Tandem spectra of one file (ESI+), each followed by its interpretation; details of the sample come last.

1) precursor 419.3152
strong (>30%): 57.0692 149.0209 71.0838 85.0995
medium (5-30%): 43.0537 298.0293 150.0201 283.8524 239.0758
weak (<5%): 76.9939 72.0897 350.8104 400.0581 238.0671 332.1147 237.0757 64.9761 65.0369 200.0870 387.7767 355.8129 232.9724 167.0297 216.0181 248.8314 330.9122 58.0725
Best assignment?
Best ion formula, uncertain: C26H43O4+. The call may need more than this one scan. Some main peaks are unassigned, so the spectrum may be mixed. RT = 5764 s

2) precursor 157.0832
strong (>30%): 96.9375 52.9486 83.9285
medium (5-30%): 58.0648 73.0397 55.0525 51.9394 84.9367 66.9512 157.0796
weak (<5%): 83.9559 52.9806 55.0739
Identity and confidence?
Likely inorganic or metal-containing ion. (p = 0.80). RT = 5769 s

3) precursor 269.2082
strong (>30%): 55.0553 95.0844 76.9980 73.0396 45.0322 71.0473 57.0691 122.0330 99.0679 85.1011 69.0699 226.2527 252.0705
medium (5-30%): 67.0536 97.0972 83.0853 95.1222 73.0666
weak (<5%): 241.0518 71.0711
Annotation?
By mass alone: 95.0844 C7H11+, 85.1011 C6H13+, 69.0699 C5H9+, 67.0536 C5H7+, 57.0691 C4H9+. RT = 5769 s

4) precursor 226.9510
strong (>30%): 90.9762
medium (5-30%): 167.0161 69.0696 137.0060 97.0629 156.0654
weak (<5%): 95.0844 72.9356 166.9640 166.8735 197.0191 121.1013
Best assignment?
No annotation. RT = 5782 s

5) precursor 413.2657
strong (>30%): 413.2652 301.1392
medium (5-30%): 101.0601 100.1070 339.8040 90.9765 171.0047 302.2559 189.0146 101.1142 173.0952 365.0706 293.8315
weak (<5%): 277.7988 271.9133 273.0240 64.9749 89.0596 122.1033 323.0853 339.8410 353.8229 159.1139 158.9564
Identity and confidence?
[M+Na]+ of C24H38O4; a weak lead is Diisooctyl phthalate, CC(C)CCCCCOC(=O)c1ccccc1C(=O)OCCCCCC(C)C or something close to it. (p = 0.58). RT = 5786 s.
Ranked candidates for C24H38O4 [M+Na]+: Dioctyl Phthalate, CCCCCCCCOC(=O)c1ccccc1C(=O)OCCCCCCCC 0.30; Diisooctyl phthalate, CC(C)CCCCCOC(=O)c1ccccc1C(=O)OCCCCCC(C)C 0.08; CCCCCCC(C)OC(=O)c1ccccc1C(=O)OC(C)CCCCCC 0.08; other 0.54
Peak formulas, by exact mass: 413.2652: C24H38NaO4+ precursor; 301.1392: C16H22NaO4+ (C8H16 lost); 189.0146: C8H6NaO4+; 173.0952: C12H13O+; 101.0601: C5H9O2+

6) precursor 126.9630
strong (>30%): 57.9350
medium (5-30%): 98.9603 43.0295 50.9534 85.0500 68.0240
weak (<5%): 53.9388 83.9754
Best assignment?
Likely inorganic or metal-containing ion. (p = 0.80). RT = 5790 s

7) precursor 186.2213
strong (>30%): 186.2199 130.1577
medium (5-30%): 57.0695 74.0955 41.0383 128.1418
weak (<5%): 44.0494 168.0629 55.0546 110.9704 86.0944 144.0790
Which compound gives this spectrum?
Ion formula C12H28N+; adduct and structure open. Class: Organonitrogen compounds. (p = 1.00). RT = 5805 s.
Peak formulas, by exact mass: 186.2199: C12H28N+ precursor; 74.0955: C4H12N+ (C8H16 lost); 57.0695: C4H9+ (C8H19N lost); 44.0494: C2H6N+ (C10H22 lost); 41.0383: C3H5+ (C9H23N lost)

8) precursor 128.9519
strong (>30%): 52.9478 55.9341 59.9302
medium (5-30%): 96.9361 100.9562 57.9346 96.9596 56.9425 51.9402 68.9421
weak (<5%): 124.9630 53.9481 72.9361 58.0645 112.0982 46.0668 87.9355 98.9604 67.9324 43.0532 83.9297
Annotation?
Likely inorganic or metal-containing ion. (p = 0.80). RT = 5821 s

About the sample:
Source: Homo sapiens
Mass spectrometer: 6545 Q-TOF LC/MS
Dataset: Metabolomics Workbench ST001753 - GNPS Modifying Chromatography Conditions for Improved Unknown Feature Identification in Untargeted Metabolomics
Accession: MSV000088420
